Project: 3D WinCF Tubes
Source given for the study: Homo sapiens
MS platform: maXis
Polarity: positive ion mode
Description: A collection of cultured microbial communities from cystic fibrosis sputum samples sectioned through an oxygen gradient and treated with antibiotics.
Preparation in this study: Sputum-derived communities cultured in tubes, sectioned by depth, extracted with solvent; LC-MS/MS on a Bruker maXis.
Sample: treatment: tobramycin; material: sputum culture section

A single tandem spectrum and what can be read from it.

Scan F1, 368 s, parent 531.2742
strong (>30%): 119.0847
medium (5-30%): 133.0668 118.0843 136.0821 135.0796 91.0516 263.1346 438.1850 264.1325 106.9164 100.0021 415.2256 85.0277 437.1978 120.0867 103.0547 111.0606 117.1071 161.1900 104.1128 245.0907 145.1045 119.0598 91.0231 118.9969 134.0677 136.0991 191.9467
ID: Small ions: 103.0547 C8H7+, 100.0021 C3H2NO3+.
